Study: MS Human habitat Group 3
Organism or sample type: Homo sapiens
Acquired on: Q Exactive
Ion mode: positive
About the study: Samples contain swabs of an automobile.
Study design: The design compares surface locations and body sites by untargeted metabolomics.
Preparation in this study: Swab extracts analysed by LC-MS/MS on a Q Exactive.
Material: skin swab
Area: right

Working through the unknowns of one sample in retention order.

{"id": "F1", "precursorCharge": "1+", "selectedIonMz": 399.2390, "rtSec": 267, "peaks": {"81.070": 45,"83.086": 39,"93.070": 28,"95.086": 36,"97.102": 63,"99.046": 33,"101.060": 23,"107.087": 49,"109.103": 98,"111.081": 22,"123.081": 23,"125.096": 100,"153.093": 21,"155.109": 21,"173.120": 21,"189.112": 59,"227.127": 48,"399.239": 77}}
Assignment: Ion formula C21H35O7+; adduct and structure open.

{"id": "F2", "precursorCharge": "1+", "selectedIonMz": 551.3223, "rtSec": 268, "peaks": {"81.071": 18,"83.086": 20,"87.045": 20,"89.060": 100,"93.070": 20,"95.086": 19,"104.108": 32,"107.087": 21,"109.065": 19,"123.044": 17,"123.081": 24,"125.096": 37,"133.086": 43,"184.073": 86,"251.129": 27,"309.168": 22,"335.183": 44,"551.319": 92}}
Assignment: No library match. No formula scored well. Fragments with one fitting formula: 109.065 C7H9O+, 95.086 C7H11+, 93.070 C7H9+, 89.060 C4H9O2+, 83.086 C6H11+. Commonly read as 89.060 (polyethylene glycol unit), though other structures fit.

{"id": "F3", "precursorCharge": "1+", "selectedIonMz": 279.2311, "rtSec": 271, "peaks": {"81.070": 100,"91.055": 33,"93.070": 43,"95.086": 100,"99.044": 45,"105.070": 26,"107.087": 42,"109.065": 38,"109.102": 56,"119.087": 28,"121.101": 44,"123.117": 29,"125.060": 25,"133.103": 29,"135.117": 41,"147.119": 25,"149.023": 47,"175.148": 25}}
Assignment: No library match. Ranked ion formulas (unconfirmed): C18H31O2+, score 0.60. Assuming C18H31O2+: fragment formulas: 175.148 C13H19+, 135.117 C10H15+, 125.060 C7H9O2+, 123.117 C9H15+, 109.102 C8H13+, 109.065 C7H9O+, 105.070 C8H9+, 99.044 C5H7O2+, 95.086 C7H11+, 93.070 C7H9+, 91.055 C7H7+, 81.070 C6H9+.

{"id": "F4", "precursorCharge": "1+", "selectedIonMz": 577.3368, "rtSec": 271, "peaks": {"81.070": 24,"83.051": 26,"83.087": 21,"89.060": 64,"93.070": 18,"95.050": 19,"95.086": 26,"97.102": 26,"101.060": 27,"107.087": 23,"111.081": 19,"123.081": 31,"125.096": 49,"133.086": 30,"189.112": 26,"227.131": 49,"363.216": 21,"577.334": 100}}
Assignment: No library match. No formula scored well. Fragments with one fitting formula: 111.081 C7H11O+, 101.060 C5H9O2+, 97.102 C7H13+, 95.086 C7H11+, 95.050 C6H7O+, 93.070 C7H9+, 89.060 C4H9O2+, 81.070 C6H9+. Commonly read as 89.060 (polyethylene glycol unit), though other structures fit.

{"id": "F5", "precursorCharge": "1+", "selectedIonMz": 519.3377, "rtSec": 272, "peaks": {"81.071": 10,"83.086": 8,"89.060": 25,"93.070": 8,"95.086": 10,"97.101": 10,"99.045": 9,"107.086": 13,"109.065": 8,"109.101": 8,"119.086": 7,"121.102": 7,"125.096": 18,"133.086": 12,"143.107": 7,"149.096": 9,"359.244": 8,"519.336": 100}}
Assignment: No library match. No formula scored well. Fragments with one fitting formula: 149.096 C10H13O+, 143.107 C8H15O2+, 119.086 C9H11+, 109.101 C8H13+, 109.065 C7H9O+, 107.086 C8H11+, 99.045 C5H7O2+, 97.101 C7H13+, 95.086 C7H11+, 93.070 C7H9+, 89.060 C4H9O2+, 83.086 C6H11+, 81.071 C6H9+. Commonly read as 89.060 (polyethylene glycol unit), though other structures fit.

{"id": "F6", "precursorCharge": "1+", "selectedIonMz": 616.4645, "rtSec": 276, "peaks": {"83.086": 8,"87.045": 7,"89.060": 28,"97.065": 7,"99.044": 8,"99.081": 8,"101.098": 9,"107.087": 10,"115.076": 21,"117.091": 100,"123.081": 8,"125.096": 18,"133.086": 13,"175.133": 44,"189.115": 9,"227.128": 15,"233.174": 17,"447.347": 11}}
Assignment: [M+NH4]+ of C30H62O11; probably PPG (10), CC(O)COC(C)COC(C)COC(C)COC(C)COC(C)COC(C)COC(C)COC(C)COC(C)CO or a near isomer. Likely class: Organooxygen compounds.
Ranked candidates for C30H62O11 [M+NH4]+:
- PPG (10), CC(O)COC(C)COC(C)COC(C)COC(C)COC(C)COC(C)COC(C)COC(C)COC(C)CO: 45%
- CC(O)COC(C)COC(C)COC(C)COC(C)COCC(C)OCC(C)OCC(C)OCC(C)OCC(C)O: 5%
- none of these: 50%
Peak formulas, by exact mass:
- 233.174: C12H25O4+
- 227.128: C12H19O4+
- 175.133: C9H19O3+
- 117.091: C6H13O2+
- 115.076: C6H11O2+
- 99.081: C6H11O+
- 99.044: C5H7O2+
- 97.065: C6H9O+
- 89.060: C4H9O2+
- 83.086: C6H11+

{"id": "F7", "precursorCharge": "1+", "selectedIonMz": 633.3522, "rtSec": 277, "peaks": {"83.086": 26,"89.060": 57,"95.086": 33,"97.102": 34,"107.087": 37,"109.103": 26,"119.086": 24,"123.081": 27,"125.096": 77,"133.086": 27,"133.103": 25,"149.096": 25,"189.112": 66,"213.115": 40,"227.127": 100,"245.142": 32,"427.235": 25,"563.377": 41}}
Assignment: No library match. No formula scored well. Fragments with one fitting formula: 149.096 C10H13O+, 119.086 C9H11+, 97.102 C7H13+, 95.086 C7H11+, 89.060 C4H9O2+, 83.086 C6H11+. Commonly read as 89.060 (polyethylene glycol unit), though other structures fit.

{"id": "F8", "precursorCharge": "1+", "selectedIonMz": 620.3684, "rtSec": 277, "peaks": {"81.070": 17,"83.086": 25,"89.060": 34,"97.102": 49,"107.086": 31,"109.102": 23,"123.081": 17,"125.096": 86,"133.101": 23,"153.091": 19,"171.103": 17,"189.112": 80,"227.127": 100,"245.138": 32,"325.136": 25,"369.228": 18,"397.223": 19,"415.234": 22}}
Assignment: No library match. Ranked ion formulas (unconfirmed): C32H56NNaO7P+, score 0.08. Fragments with one fitting formula: 109.102 C8H13+, 107.086 C8H11+, 97.102 C7H13+, 89.060 C4H9O2+, 83.086 C6H11+, 81.070 C6H9+. Commonly read as 89.060 (polyethylene glycol unit), though other structures fit.

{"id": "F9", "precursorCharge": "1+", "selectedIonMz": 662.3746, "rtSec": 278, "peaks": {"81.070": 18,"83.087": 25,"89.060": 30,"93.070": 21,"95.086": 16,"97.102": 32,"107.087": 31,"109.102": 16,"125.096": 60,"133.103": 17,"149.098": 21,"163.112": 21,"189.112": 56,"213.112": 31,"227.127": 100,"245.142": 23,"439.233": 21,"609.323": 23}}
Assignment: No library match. No formula scored well. Fragments with one fitting formula: 163.112 C11H15O+, 109.102 C8H13+, 97.102 C7H13+, 95.086 C7H11+, 93.070 C7H9+, 89.060 C4H9O2+, 81.070 C6H9+. Commonly read as 89.060 (polyethylene glycol unit), though other structures fit.

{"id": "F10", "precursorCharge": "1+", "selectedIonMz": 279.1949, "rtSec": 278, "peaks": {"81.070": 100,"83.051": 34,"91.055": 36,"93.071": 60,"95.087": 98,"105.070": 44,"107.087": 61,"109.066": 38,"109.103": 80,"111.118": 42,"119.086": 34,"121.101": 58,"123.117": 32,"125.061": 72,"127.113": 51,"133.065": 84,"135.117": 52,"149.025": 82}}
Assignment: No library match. No formula scored well. Fragments with one fitting formula: 135.117 C10H15+, 123.117 C9H15+, 119.086 C9H11+, 105.070 C8H9+, 91.055 C7H7+, 81.070 C6H9+. Commonly read as 91.055 (benzyl or tropylium), though other structures fit.

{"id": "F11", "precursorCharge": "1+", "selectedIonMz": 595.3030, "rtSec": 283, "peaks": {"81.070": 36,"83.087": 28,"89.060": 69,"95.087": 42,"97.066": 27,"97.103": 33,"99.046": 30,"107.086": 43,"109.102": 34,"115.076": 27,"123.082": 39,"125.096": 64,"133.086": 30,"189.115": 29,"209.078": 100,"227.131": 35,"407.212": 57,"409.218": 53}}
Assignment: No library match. No formula scored well. Fragments with one fitting formula: 115.076 C6H11O2+, 109.102 C8H13+, 107.086 C8H11+, 89.060 C4H9O2+, 81.070 C6H9+. Commonly read as 89.060 (polyethylene glycol unit), though other structures fit.

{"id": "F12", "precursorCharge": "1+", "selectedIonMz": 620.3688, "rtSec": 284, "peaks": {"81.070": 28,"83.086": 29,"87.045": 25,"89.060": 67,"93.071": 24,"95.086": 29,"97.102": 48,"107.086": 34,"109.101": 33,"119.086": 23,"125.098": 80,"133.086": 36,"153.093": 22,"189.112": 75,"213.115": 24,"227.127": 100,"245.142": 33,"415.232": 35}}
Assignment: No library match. No formula scored well. Fragments with one fitting formula: 119.086 C9H11+, 109.101 C8H13+, 107.086 C8H11+, 97.102 C7H13+, 95.086 C7H11+, 89.060 C4H9O2+, 87.045 C4H7O2+, 83.086 C6H11+, 81.070 C6H9+. Commonly read as 89.060 (polyethylene glycol unit), though other structures fit.

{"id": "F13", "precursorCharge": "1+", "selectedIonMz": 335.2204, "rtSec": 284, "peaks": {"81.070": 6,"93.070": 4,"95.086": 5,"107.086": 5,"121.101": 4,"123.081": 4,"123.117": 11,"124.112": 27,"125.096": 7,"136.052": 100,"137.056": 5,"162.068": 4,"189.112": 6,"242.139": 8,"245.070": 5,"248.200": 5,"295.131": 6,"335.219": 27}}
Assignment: Best ion formula, uncertain: C20H31O4+. A better scan would help confirm this.
Ranked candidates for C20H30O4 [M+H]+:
- C=CC1(C)CC(O)C2(CCC3C(C)(C(=O)O)CCCC3(C)C2=O)C1: 15%
- CC1(C(=O)O)CCCC2(C)C3CCC4CC3(CCC12)CC4C(=O)O: 6%
- Agathic acid, C=C1CCC2C(C)(C(=O)O)CCCC2(C)C1CCC(C)=CC(=O)O: 3%
- CC12CCC3C4(C)CCCC(C)(C(=O)O)C4CCC3(C1)C(O)C2=O: 3%
- none of these: 73%
Peak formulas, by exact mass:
- 335.219: C20H31O4+ precursor
- 189.112: C9H17O4+
- 136.052: C8H8O2+•
- 123.117: C9H15+
- 107.086: C8H11+
- 95.086: C7H11+
- 93.070: C7H9+
- 81.070: C6H9+

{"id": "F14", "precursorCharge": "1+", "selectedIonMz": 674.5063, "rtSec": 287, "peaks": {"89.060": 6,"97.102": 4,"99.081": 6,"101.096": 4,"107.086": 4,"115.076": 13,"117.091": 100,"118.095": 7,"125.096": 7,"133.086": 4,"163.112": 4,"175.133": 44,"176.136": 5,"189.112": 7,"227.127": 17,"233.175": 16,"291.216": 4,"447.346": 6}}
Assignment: Tentatively PPG (11), CC(O)COC(C)COC(C)COC(C)COC(C)COC(C)COC(C)COC(C)COC(C)COC(C)COC(C)CO (C33H68O12, [M+NH4]+). Likely class: Organooxygen compounds.
Ranked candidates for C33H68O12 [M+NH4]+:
- PPG (11), CC(O)COC(C)COC(C)COC(C)COC(C)COC(C)COC(C)COC(C)COC(C)COC(C)COC(C)CO: 67%
- none of these: 33%
Peak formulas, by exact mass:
- 233.175: C12H25O4+
- 227.127: C12H19O4+
- 189.112: C9H17O4+
- 175.133: C9H19O3+
- 117.091: C6H13O2+
- 115.076: C6H11O2+
- 101.096: C6H13O+
- 99.081: C6H11O+
- 97.102: C7H13+
- 89.060: C4H9O2+

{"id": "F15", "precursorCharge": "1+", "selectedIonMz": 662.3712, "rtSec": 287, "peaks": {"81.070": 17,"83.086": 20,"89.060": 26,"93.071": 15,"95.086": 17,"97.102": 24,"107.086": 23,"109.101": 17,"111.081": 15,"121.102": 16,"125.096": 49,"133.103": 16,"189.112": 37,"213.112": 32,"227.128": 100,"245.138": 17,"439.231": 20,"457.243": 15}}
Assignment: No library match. No formula scored well. Fragments with one fitting formula: 111.081 C7H11O+, 109.101 C8H13+, 107.086 C8H11+, 97.102 C7H13+, 95.086 C7H11+, 89.060 C4H9O2+, 83.086 C6H11+, 81.070 C6H9+. Commonly read as 89.060 (polyethylene glycol unit), though other structures fit.

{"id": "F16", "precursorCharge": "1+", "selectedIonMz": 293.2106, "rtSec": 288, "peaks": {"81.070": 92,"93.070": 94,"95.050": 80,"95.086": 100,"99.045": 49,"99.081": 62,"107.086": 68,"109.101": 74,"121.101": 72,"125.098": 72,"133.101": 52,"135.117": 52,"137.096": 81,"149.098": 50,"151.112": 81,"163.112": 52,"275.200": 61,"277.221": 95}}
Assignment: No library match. No formula scored well. Precursor loses H2O to 275.200. Fragments with one fitting formula: 151.112 C10H15O+, 137.096 C9H13O+, 135.117 C10H15+, 109.101 C8H13+, 107.086 C8H11+, 99.081 C6H11O+, 99.045 C5H7O2+, 95.086 C7H11+, 95.050 C6H7O+, 93.070 C7H9+, 81.070 C6H9+.

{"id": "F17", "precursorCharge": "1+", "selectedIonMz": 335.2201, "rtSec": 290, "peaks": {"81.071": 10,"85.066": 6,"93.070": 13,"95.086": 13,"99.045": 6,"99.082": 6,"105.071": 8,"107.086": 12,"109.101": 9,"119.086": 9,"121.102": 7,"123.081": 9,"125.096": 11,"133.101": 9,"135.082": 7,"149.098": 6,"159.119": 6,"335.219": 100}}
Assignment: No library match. Ranked ion formulas (unconfirmed): C20H31O4+, score 0.18. Fragments with one fitting formula: 119.086 C9H11+, 109.101 C8H13+, 107.086 C8H11+, 95.086 C7H11+, 93.070 C7H9+, 81.071 C6H9+.

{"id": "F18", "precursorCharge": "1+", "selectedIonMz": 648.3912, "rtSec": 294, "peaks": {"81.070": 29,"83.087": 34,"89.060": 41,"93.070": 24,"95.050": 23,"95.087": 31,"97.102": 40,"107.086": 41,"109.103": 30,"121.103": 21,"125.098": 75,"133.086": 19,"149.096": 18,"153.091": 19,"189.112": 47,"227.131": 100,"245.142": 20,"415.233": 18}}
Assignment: Best ion formula, uncertain: C32H58NO12+.
Peak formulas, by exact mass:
- 415.233: C21H35O8+
- 245.142: C15H19NO2+•
- 227.131: C15H17NO+•
- 189.112: C9H17O4+
- 153.091: C9H13O2+
- 149.096: C10H13O+
- 107.086: C8H11+
- 97.102: C7H13+
- 95.050: C6H7O+
- 93.070: C7H9+
- 89.060: C4H9O2+
- 81.070: C6H9+

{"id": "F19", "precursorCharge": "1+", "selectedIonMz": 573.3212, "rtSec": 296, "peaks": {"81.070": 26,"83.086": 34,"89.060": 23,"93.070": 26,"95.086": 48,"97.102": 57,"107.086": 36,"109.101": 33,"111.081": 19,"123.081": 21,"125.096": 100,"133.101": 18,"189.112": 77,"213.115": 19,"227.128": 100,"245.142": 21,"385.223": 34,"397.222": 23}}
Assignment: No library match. No formula scored well. Fragments with one fitting formula: 111.081 C7H11O+, 109.101 C8H13+, 107.086 C8H11+, 97.102 C7H13+, 95.086 C7H11+, 93.070 C7H9+, 89.060 C4H9O2+, 83.086 C6H11+, 81.070 C6H9+. Commonly read as 89.060 (polyethylene glycol unit), though other structures fit.

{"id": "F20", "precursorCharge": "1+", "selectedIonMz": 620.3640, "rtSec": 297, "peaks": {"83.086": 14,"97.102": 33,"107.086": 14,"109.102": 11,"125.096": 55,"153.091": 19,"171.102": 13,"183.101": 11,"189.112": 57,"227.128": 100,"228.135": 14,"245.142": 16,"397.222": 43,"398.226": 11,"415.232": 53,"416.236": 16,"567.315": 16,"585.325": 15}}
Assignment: Best ion formula, uncertain: C30H54NO12+.
Peak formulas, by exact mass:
- 415.232: C21H35O8+
- 397.222: C21H33O7+
- 245.142: C15H19NO2+•
- 227.128: C12H19O4+
- 189.112: C9H17O4+
- 183.101: C10H15O3+
- 171.102: C9H15O3+
- 153.091: C9H13O2+
- 109.102: C8H13+
- 107.086: C8H11+
- 97.102: C7H13+
- 83.086: C6H11+

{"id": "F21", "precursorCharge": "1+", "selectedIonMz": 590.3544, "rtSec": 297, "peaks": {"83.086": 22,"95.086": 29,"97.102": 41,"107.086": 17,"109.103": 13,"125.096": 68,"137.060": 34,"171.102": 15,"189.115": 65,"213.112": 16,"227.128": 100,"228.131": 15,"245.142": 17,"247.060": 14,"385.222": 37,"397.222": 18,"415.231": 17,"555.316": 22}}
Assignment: Best ion formula, uncertain: C29H52NO11+. A better scan would help confirm this.
Peak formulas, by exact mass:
- 555.316: C29H47O10+
- 397.222: C21H33O7+
- 385.222: C20H33O7+
- 247.060: C13H11O5+
- 245.142: C15H19NO2+•
- 227.128: C12H19O4+
- 213.112: C11H17O4+
- 189.115: C12H15NO+•
- 171.102: C9H15O3+
- 137.060: C8H9O2+
- 107.086: C8H11+
- 97.102: C7H13+
- 95.086: C7H11+
- 83.086: C6H11+

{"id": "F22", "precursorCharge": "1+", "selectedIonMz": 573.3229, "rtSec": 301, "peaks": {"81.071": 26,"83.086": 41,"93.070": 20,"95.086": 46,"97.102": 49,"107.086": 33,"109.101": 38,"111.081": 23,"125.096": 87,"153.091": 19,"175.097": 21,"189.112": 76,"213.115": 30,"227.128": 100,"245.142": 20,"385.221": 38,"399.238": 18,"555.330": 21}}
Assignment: Best ion formula, uncertain: C25H45N6O9+. This spectrum alone may not be enough to confirm it.
Peak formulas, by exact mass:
- 245.142: C15H19NO2+•
- 227.128: C12H19O4+
- 213.115: C14H15NO+•
- 189.112: C9H17O4+
- 175.097: C8H15O4+
- 153.091: C9H13O2+
- 111.081: C7H11O+
- 109.101: C8H13+
- 107.086: C8H11+
- 97.102: C7H13+
- 95.086: C7H11+
- 93.070: C7H9+
- 83.086: C6H11+

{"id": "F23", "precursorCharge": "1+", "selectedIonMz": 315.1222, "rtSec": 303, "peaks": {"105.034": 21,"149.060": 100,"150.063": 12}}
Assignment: Tentatively Diethylene glycol dibenzoate, O=C(OCCOCCOC(=O)c1ccccc1)c1ccccc1 (C18H18O5, [M+H]+).
Ranked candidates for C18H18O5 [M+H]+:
- Diethylene glycol dibenzoate, O=C(OCCOCCOC(=O)c1ccccc1)c1ccccc1: 54%
- none of these: 46%
Peak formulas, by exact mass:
- 149.060: C9H9O2+
- 105.034: C7H5O+

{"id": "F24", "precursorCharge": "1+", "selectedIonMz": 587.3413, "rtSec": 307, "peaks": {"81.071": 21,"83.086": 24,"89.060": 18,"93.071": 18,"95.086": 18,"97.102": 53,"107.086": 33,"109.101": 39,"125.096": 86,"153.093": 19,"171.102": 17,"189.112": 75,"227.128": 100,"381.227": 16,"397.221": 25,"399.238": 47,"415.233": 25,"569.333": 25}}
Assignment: Best ion formula, uncertain: C30H51O11+.
Peak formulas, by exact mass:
- 569.333: C30H49O10+
- 415.233: C21H35O8+
- 399.238: C21H35O7+
- 397.221: C21H33O7+
- 381.227: C21H33O6+
- 227.128: C12H19O4+
- 189.112: C9H17O4+
- 171.102: C9H15O3+
- 109.101: C8H13+
- 107.086: C8H11+
- 97.102: C7H13+
- 95.086: C7H11+
- 89.060: C4H9O2+
- 83.086: C6H11+
- 81.071: C6H9+

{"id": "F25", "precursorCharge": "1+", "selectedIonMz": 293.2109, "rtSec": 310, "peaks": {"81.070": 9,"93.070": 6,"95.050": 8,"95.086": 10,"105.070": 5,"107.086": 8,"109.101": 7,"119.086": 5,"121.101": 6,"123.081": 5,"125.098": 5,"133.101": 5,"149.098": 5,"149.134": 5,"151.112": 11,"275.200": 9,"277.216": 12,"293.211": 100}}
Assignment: Ion formula C18H29O3+; adduct and structure open. Likely class: Fatty Acyls.
Peak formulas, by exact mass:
- 293.211: C18H29O3+ precursor
- 275.200: C18H27O2+
- 151.112: C10H15O+
- 119.086: C9H11+
- 109.101: C8H13+
- 107.086: C8H11+
- 105.070: C8H9+
- 95.086: C7H11+
- 95.050: C6H7O+
- 93.070: C7H9+
- 81.070: C6H9+
